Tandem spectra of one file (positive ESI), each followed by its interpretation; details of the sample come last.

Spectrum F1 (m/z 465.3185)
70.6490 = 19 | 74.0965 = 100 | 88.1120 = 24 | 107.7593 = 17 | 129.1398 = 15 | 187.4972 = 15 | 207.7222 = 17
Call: Composition C25H46NaO6+; not identified further. This ion alone may not settle the call. Some main peaks are unassigned, so the spectrum may be mixed. The spectrum may be mixed. It comes off at 23.0 min. CE 30.

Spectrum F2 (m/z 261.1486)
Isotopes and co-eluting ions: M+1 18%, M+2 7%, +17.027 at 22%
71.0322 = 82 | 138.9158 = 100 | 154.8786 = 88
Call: Composition C16H21O3+; not identified further. This ion alone may not settle the call. Some main peaks are unassigned, so the spectrum may be mixed. It comes off at 23.0 min. CE 30.

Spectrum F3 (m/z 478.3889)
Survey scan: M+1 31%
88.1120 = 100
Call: Composition C29H52NO4+; not identified further. Class: Steroids and steroid derivatives. This scan alone may not settle the call. It comes off at 23.0 min. CE 30.
Peak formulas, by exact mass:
  88.1120 = C5H14N+

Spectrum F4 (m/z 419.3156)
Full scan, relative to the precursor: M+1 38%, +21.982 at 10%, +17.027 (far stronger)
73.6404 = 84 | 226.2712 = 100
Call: Ion formula probably C26H43O4+. This scan alone may not settle the call. Some main peaks are unassigned, so the spectrum may be mixed. It comes off at 23.0 min. CE 30.

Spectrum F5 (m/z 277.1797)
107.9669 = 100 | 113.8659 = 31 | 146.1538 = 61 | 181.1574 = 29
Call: Ion formula probably C17H25O3+. This ion alone may not settle the call. Some main peaks are unassigned, so the spectrum may be mixed. The spectrum may be mixed. It comes off at 23.0 min. CE 30.

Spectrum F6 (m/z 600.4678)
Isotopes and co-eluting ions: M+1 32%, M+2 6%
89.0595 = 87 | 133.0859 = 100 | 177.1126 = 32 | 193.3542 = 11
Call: [M+NH4]+ of C30H62O10; probably Polidocanol, CCCCCCCCCCCCOCCOCCOCCOCCOCCOCCOCCOCCOCCO or a near isomer. Class: Organooxygen compounds. It comes off at 23.0 min. CE 30.
Ranked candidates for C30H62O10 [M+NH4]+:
  Polidocanol, CCCCCCCCCCCCOCCOCCOCCOCCOCCOCCOCCOCCOCCO 0.87
  not listed 0.13
Peak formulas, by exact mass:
  89.0595 = C4H9O2+
  133.0859 = C6H13O3+
  177.1126 = C8H17O4+

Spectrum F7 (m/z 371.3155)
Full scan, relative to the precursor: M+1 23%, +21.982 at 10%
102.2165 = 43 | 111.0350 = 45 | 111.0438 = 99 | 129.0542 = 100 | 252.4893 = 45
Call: Composition C22H43O4+; not identified further. It comes off at 23.0 min. CE 30.
Peak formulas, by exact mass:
  111.0438 = C6H7O2+
  129.0542 = C6H9O3+

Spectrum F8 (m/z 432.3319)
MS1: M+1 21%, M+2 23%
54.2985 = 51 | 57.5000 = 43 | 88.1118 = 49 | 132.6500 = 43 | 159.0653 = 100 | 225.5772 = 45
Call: Ion formula probably C23H46NO6+. This scan alone may not settle the call. Some main peaks are unassigned, so the spectrum may be mixed. It comes off at 23.0 min. CE 30.

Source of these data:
Organism or sample type: Caenorhabditis elegans
Instrument: Thermo Orbitrap ID-X Tribrid
Time: day 1 adult
Medium: NGM plates with OP50, 51 mM NaCl
Genotype: osm-8(dr170) mutant
Method: positive mode lipidomics, C18
Material: whole worms (day 1 adults)
Sample: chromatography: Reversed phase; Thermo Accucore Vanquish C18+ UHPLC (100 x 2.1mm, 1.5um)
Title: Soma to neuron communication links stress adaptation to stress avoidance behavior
